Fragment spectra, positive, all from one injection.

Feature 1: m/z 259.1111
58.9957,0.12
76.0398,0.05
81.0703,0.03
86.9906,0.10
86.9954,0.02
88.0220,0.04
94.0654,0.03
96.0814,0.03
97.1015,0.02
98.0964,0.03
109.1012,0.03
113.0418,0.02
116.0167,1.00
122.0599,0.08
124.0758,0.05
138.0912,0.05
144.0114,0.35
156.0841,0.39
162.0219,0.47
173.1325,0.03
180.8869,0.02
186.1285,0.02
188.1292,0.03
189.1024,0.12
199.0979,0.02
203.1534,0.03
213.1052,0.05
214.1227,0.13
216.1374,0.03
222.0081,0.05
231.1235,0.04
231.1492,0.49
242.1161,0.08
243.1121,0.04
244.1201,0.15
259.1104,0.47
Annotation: Ion C11H19N2O3S+, likely [M+H]+ of C11H18N2O3S; structure open. Confidence 0.78. Elutes at 7.5 min.
Fragment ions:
  m/z 58.9957 C2H3S+
  m/z 76.0398 C2H6NO2+
  m/z 86.9906 C3H3OS+
  m/z 88.0220 C3H6NS+
  m/z 116.0167 C4H6NOS+
  m/z 122.0599 C7H8NO+
  m/z 124.0758 C7H10NO+
  m/z 138.0912 C8H12NO+
  m/z 144.0114 C5H6NO2S+
  m/z 156.0841 C8H14NS+
  m/z 162.0219 C5H8NO3S+
  m/z 189.1024 C11H13N2O+
  m/z 259.1104 precursor

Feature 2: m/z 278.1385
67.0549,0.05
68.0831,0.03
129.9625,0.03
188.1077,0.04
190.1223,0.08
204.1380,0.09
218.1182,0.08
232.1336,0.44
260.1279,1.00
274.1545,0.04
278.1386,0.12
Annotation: Ion C15H20NO4+, likely [M+H]+ of C15H19NO4; structure open. Elutes at 7.1 min.

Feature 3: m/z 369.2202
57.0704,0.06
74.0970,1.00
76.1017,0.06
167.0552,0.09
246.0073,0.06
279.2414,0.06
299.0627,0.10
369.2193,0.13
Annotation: Low-mass fragments fit 74.0970 C4H12N+, 57.0704 C4H9+. No confident formula. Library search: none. Elutes at 7.3 min.

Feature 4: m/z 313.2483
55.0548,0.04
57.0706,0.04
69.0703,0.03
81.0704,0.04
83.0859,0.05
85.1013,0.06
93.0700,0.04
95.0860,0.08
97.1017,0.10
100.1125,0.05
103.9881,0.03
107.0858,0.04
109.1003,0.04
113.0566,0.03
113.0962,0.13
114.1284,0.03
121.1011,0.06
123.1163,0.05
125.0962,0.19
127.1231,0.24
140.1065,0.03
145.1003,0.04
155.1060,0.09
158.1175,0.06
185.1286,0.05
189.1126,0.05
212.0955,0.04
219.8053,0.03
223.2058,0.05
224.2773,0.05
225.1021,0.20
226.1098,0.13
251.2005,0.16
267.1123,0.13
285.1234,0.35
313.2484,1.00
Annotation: Low-mass fragments fit 127.1231 C7H15N2+, 125.0962 C8H13O+, 121.1011 C9H13+, 114.1284 C7H16N+, 113.0962 C7H13O+, 107.0858 C8H11+, 100.1125 C6H14N+, 97.1017 C7H13+, 95.0860 C7H11+, 93.0700 C7H9+, 85.1013 C6H13+, 83.0859 C6H11+, 81.0704 C6H9+, 69.0703 C5H9+, 55.0548 C4H7+. No confident formula. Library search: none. Elutes at 7.1 min.

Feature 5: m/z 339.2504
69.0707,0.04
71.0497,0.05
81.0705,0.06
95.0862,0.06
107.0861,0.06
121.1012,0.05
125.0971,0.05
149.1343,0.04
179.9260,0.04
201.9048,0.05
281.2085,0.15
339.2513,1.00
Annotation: Tentative composition C18H36NaO4+. Confidence 0.51. Elutes at 7.8 min.
Fragment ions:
  m/z 69.0707 C5H9+
  m/z 71.0497 C4H7O+
  m/z 81.0705 C6H9+
  m/z 95.0862 C7H11+
  m/z 107.0861 C8H11+
  m/z 121.1012 C9H13+
  m/z 125.0971 C8H13O+
  m/z 339.2513 precursor
Chance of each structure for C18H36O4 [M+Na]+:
  9,10-Dihydroxystearic acid, CCCCCCCCC(O)C(O)CCCCCCCC(=O)O (0.49)
  none of these (0.51)

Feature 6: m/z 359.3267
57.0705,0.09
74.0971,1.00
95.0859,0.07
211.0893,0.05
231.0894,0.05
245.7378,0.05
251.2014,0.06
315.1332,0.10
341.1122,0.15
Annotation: Ranked ion formulas (unconfirmed): C20H43N2O3+ (49% of fragment height). The first would be C20H42N2O3 as [M+H]+. If C20H43N2O3+: fragments: 95.0859 C7H11+, 74.0971 C4H12N+, 57.0705 C4H9+. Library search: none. Elutes at 7.8 min.

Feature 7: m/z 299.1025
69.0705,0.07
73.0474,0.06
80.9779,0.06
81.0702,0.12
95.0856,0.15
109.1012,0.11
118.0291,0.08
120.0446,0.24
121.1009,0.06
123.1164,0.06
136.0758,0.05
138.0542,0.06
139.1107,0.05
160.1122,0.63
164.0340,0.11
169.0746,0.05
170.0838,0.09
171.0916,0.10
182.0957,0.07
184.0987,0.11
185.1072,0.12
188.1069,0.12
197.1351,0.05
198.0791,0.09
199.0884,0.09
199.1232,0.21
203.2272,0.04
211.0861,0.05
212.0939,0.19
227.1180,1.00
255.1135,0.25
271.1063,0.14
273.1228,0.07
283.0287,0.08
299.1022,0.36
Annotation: Tentative composition C16H15N2O4+. Confidence 0.56. Elutes at 7.6 min.
Fragment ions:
  m/z 69.0705 C5H9+
  m/z 81.0702 C6H9+
  m/z 118.0291 C7H4NO+
  m/z 120.0446 C7H6NO+
  m/z 136.0758 C8H10NO+
  m/z 164.0340 C8H6NO3+
  m/z 171.0916 C11H11N2+
  m/z 185.1072 C12H13N2+
  m/z 199.1232 C13H15N2+
  m/z 227.1180 C14H15N2O+
  m/z 255.1135 C15H15N2O2+
  m/z 299.1022 precursor

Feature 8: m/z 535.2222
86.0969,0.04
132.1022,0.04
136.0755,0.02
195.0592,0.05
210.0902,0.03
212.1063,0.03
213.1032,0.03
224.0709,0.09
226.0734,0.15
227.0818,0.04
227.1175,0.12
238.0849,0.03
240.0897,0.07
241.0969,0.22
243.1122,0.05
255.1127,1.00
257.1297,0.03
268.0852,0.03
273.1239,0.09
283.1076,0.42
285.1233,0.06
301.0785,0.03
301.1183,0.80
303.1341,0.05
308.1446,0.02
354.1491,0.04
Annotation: Ranked ion formulas (unconfirmed): C25H35N4O7S+ (100% of fragment height). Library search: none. Elutes at 7.9 min.

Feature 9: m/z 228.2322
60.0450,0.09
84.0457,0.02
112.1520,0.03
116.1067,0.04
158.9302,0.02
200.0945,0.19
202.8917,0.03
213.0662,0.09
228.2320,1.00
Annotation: Tentative composition C14H30NO+. Elutes at 7.3 min.

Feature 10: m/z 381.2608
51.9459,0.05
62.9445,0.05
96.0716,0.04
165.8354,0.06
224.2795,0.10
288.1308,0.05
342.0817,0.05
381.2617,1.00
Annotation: Tentative composition C20H38NaO5+. Another ion of the same compound would help confirm this. Elutes at 7.4 min.

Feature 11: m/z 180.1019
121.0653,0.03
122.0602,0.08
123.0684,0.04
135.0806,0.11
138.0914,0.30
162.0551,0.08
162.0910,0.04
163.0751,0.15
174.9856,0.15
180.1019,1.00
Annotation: Ion C10H14NO2+, likely [M+H]+ of C10H13NO2; structure open. Confidence 0.81. Elutes at 7.3 min.
Fragment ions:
  m/z 121.0653 C8H9O+
  m/z 122.0602 C7H8NO+
  m/z 123.0684 C7H9NO+•
  m/z 135.0806 C9H11O+
  m/z 138.0914 C8H12NO+
  m/z 162.0910 C10H12NO+
  m/z 163.0751 C10H11O2+
  m/z 180.1019 precursor

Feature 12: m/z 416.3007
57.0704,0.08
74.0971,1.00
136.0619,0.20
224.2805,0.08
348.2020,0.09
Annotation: Low-mass fragments fit 136.0619 C5H6N5+, 74.0971 C4H12N+, 57.0704 C4H9+. Ranked ion formulas (unconfirmed): C22H42NO6+ (55% of fragment height). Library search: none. Elutes at 7.7 min.

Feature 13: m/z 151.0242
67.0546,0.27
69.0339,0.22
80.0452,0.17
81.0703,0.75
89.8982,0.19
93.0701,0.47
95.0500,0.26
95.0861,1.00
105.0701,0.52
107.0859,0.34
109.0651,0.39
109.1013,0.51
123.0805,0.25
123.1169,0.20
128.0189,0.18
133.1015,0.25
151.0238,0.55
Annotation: No confident formula. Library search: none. Elutes at 7.6 min.

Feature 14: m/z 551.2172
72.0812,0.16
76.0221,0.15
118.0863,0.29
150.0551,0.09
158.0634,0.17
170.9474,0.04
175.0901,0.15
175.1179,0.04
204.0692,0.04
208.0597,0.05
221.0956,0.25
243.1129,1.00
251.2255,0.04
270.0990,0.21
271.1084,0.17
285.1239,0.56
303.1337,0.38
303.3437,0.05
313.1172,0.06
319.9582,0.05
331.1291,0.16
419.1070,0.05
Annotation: Low-mass fragments fit 150.0551 C8H8NO2+, 118.0863 C5H12NO2+, 72.0812 C4H10N+. Ranked ion formulas (unconfirmed): C25H35N4O8S+ (89% of fragment height). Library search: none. Elutes at 7.8 min.

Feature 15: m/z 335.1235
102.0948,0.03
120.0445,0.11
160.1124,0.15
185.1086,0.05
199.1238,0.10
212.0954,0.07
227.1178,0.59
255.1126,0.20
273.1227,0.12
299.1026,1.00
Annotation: Precursor loses 2 H2O to 299.1026. Low-mass fragments fit 160.1124 C11H14N+. No confident formula. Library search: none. Elutes at 7.6 min.

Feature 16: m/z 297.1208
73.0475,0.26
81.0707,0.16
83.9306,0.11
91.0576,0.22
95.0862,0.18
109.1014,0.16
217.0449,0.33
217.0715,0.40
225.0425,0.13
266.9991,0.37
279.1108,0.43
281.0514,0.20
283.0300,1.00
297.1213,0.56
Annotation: Precursor loses H2O to 279.1108. Low-mass fragments fit 109.1014 C8H13+, 95.0862 C7H11+. No confident formula. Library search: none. Elutes at 7.3 min.

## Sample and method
Source: Leptolyngbya boryana PCC 6306
Mass spectrometer: Q Exactive HF
Sample metadata: setting: shaking flask culture; material: culture supernatant; extract: solid phase extraction
Study: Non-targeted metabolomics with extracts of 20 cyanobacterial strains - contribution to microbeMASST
